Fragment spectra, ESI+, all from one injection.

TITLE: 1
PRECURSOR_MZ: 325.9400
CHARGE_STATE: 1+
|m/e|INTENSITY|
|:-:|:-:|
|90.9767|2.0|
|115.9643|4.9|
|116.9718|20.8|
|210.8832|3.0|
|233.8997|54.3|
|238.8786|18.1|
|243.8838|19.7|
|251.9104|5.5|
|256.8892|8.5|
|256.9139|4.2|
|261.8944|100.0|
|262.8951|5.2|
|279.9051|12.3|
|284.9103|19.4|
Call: Reads as inorganic or metal-containing ion. Retention 9.6 min.

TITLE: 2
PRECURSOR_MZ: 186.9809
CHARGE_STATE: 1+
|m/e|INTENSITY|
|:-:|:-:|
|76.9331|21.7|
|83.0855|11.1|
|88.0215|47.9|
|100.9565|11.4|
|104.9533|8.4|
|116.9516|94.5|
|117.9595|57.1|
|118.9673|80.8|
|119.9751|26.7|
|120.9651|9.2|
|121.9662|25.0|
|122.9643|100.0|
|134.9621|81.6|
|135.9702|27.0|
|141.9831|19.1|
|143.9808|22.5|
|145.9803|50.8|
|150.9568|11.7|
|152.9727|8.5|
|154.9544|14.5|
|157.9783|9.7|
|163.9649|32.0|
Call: Reads as inorganic or metal-containing ion. Retention 9.7 min.

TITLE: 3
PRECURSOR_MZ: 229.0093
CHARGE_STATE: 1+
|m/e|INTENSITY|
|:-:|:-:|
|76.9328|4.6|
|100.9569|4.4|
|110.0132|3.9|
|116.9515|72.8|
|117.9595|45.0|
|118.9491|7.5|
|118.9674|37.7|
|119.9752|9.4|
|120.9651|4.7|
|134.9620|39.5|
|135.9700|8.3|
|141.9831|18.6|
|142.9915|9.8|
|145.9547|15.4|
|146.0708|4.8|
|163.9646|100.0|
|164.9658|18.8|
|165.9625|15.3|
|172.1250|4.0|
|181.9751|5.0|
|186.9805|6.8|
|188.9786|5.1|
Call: Reads as inorganic or metal-containing ion. Retention 9.7 min.

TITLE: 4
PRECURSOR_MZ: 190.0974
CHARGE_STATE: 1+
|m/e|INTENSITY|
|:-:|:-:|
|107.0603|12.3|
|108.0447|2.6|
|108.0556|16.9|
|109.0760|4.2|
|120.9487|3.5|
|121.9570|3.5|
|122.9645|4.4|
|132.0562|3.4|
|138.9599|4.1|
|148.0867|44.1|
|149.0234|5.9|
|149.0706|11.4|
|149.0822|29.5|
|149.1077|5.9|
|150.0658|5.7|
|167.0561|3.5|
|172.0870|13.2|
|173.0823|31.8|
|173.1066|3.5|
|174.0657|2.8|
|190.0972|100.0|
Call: Ion C10H12N3O+, likely [M+H]+ of C10H11N3O; structure open. Retention 9.7 min.
Chance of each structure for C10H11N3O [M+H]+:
  10% Cc1cc(C)n2c(=O)cc(C)nc2n1 (in silico)
  90% none of these
Peak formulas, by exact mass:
  107.0603 C6H7N2+ loss of C4H5NO
  108.0447 C6H6NO+ loss of C4H6N2
  108.0556 C5H6N3+ loss of C5H6O
  109.0760 C6H9N2+ loss of C4H3NO
  132.0562 C7H6N3+ loss of C3H6O
  148.0867 C8H10N3+ loss of C2H2O
  149.0706 C8H9N2O+ loss of C2H3N
  150.0658 C7H8N3O+ loss of C3H4
  172.0870 C10H10N3+ loss of H2O
  174.0657 C9H8N3O+ loss of CH4
  190.0972 C10H12N3O+ (precursor)

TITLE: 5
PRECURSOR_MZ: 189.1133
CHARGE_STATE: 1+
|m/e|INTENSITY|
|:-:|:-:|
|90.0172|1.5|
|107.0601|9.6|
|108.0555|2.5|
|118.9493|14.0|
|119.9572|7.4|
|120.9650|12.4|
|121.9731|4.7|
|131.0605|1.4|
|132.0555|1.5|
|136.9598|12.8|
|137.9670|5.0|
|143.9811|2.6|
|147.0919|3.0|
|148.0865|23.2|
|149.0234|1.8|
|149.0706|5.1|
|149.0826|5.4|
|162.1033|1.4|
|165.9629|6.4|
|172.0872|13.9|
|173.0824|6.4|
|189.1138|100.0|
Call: Ion formula C10H13N4+; adduct and structure open. Retention 9.7 min.

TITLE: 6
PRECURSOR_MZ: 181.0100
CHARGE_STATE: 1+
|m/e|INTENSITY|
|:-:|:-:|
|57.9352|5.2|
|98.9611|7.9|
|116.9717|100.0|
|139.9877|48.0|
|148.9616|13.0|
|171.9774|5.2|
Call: Reads as inorganic or metal-containing ion. Retention 9.7 min.

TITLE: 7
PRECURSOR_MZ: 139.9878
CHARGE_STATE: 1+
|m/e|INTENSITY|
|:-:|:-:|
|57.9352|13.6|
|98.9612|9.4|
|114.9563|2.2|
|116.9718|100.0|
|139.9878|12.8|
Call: Reads as inorganic or metal-containing ion. Retention 9.7 min.

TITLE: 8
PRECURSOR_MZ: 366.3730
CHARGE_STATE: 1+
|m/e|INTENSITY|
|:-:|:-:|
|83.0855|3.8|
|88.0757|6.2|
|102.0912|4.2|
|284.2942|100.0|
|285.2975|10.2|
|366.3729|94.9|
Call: [M+H]+ of C24H47NO; probably N-cyclohexyloctadecanamide, CCCCCCCCCCCCCCCCCC(=O)NC1CCCCC1 or a near isomer. Likely class: Fatty Acyls. Retention 9.7 min.
Chance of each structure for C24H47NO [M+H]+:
  78% N-cyclohexyloctadecanamide, CCCCCCCCCCCCCCCCCC(=O)NC1CCCCC1
  22% none of these
Peak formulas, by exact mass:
  88.0757 C4H10NO+
  102.0912 C5H12NO+
  284.2942 C18H38NO+ loss of C6H10
  366.3729 C24H48NO+ (precursor)

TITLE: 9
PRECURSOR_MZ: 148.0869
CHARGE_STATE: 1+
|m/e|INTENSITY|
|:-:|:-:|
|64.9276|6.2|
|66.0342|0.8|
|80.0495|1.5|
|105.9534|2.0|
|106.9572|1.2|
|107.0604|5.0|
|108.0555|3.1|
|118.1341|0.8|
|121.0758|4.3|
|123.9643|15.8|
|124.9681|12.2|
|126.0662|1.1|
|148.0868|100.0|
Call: Tentative composition C8H10N3+. Possibly formed in the source. Retention 9.7 min.

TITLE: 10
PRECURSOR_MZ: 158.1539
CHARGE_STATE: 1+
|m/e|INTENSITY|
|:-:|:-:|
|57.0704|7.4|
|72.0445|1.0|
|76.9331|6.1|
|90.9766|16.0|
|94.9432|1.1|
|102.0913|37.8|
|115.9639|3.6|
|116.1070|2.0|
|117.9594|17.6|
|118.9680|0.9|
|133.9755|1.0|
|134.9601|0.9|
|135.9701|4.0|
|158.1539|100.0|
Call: Ion C9H20NO+, likely [M+H]+ of C9H19NO; structure open. Retention 9.7 min.
Peak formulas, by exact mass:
  57.0704 C4H9+ loss of C5H11NO
  102.0913 C5H12NO+ loss of C4H8
  116.1070 C6H14NO+ loss of C3H6
  158.1539 C9H20NO+ (precursor)

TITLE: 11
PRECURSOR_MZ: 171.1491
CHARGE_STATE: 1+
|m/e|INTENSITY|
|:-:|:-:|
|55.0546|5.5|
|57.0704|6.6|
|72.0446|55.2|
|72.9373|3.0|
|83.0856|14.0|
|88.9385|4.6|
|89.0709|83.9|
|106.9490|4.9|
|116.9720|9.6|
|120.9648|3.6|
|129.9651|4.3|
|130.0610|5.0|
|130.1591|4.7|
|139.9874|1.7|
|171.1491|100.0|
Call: [M+H]+ of C9H18N2O; best candidate, uncertain: 3-Cyclohexyl-1,1-dimethylurea, CN(C)C(=O)NC1CCCCC1. Retention 9.8 min.
Chance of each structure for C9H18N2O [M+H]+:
  54% 3-Cyclohexyl-1,1-dimethylurea, CN(C)C(=O)NC1CCCCC1
  46% none of these
Peak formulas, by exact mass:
  55.0546 C4H7+ loss of C5H12N2O
  57.0704 C4H9+ loss of C5H10N2O
  72.0446 C3H6NO+ loss of C6H13N
  83.0856 C6H11+ loss of C3H8N2O
  89.0709 C3H9N2O+ loss of C6H10
  171.1491 C9H19N2O+ (precursor)

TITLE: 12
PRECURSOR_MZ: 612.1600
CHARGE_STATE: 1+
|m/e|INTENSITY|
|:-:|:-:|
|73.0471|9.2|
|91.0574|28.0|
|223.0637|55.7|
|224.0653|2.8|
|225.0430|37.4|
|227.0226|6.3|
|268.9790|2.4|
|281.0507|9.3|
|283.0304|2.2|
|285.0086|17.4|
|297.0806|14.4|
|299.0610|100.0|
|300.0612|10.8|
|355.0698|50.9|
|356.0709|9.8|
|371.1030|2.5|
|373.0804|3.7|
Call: Reads as siloxane background ion. Retention 9.8 min.

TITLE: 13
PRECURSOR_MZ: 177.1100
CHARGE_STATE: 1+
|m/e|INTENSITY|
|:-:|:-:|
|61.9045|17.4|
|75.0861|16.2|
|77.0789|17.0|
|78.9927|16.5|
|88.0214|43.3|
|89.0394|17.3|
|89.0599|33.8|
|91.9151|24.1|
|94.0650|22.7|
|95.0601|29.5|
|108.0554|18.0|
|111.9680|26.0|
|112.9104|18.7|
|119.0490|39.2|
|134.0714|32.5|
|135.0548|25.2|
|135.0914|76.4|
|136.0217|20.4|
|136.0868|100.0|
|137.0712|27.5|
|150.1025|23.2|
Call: Small ions: 95.0601 C5H7N2+, 94.0650 C6H8N+. Retention 9.8 min.

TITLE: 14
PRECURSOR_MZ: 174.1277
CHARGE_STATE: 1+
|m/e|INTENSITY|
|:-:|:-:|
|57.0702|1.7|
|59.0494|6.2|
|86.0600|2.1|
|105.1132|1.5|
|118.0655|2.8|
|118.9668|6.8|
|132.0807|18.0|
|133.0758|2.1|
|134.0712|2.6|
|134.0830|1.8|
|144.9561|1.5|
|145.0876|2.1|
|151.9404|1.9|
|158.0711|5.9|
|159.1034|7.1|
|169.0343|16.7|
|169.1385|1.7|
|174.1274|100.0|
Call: Ion formula C12H16N+; adduct and structure open. This scan alone may not settle the call. Retention 9.8 min.

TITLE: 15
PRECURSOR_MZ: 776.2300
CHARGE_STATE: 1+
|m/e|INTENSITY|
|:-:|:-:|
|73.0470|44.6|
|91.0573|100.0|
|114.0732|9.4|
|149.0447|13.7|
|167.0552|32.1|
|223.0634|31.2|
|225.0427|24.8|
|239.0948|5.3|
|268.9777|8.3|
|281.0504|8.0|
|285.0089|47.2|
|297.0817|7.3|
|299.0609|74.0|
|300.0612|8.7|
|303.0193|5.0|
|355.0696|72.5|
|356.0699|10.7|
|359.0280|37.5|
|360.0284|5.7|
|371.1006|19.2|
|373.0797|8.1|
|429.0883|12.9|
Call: Reads as siloxane background ion. Retention 9.8 min.

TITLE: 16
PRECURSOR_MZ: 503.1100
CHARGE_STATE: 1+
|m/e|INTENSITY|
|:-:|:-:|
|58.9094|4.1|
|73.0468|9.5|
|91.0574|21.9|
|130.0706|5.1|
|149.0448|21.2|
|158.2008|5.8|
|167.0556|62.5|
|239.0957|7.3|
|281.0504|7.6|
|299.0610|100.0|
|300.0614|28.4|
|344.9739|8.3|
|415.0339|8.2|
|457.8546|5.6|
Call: Reads as siloxane background ion. Retention 9.9 min.

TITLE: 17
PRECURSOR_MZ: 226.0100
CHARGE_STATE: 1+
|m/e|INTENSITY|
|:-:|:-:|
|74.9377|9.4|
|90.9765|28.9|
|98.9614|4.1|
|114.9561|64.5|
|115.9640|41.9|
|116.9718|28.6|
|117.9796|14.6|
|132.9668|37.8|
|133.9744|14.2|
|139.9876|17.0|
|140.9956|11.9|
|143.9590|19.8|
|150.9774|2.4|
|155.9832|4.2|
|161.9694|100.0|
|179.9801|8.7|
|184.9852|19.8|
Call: Reads as inorganic or metal-containing ion. Retention 9.9 min.

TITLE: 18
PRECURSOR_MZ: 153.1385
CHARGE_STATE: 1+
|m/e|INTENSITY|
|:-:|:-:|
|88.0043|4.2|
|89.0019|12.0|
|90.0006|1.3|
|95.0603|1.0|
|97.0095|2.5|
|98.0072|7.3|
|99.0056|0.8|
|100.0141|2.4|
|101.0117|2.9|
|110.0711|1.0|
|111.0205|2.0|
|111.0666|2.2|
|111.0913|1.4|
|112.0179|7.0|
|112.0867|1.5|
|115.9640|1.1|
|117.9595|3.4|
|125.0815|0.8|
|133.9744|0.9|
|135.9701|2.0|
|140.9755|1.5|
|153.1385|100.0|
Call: Ion formula C9H17N2+; adduct and structure open. Another ion of the same compound would help confirm this. Retention 9.9 min.

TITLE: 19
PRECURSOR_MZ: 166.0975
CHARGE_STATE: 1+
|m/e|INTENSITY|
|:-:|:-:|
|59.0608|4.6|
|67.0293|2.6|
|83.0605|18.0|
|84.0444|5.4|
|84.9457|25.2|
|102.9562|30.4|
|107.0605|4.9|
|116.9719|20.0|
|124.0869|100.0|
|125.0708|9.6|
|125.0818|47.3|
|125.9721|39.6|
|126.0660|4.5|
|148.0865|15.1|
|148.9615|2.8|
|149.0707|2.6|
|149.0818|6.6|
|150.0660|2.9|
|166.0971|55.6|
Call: Ion C8H12N3O+, likely [M+H]+ of C8H11N3O; structure open. Retention 9.9 min.

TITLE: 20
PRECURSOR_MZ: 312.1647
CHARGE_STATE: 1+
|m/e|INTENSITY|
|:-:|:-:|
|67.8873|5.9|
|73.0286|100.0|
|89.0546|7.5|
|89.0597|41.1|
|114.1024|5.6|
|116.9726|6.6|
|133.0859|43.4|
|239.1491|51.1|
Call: Ion C12H26NO8+, likely [M+NH4]+ of C12H22O8; structure open. This scan alone may not settle the call. Retention 9.9 min.
Chance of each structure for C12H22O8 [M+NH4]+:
  12% O=COCCOCCOCCOCCOCCOC=O (in silico)
  4% O=C(O)CCOCCOCCOCCOCCC(=O)O
  84% none of these
Peak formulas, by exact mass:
  73.0286 C3H5O2+
  89.0597 C4H9O2+
  133.0859 C6H13O3+ loss of C6H13NO5
  239.1491 C10H23O6+ loss of C2H3NO2

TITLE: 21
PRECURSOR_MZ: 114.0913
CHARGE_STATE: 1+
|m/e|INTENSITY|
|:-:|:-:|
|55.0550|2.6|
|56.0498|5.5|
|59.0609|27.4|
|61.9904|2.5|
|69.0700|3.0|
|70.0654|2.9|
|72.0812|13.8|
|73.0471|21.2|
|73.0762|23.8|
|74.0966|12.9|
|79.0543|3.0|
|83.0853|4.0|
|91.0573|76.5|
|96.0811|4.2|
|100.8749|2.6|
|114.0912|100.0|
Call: Ion C6H12NO+, likely [M+H]+ of C6H11NO; structure open. Retention 10.0 min.

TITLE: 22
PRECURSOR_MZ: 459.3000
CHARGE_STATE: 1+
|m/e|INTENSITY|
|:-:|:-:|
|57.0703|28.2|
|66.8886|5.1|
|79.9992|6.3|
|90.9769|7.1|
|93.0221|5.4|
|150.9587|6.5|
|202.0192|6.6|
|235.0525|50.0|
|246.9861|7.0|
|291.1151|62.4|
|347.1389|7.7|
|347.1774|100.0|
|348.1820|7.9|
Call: Ion C28H44O3P+, likely [M+H]+ of C28H43O3P; structure open. Likely class: Benzene and substituted derivatives. Retention 10.0 min.
Chance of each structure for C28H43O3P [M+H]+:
  49% bis(2,4-ditert-butylphenyl) hydrogen phosphite, CC(C)(C)c1ccc(OP(O)Oc2ccc(C(C)(C)C)cc2C(C)(C)C)c(C(C)(C)C)c1
  3% bis(3,5-ditert-butylphenyl) hydrogen phosphite, CC(C)(C)c1cc(OP(O)Oc2cc(C(C)(C)C)cc(C(C)(C)C)c2)cc(C(C)(C)C)c1
  3% bis(3,4-ditert-butylphenyl) hydrogen phosphite, CC(C)(C)c1ccc(OP(O)Oc2ccc(C(C)(C)C)c(C(C)(C)C)c2)cc1C(C)(C)C
  45% none of these
Peak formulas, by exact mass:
  57.0703 C4H9+
  235.0525 C12H12O3P+
  291.1151 C16H20O3P+ loss of C12H24
  347.1774 C20H28O3P+ loss of C8H16

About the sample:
Mass spectrometer: Q Exactive
Run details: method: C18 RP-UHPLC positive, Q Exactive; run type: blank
Dataset: cheese cultures - Jan 2018
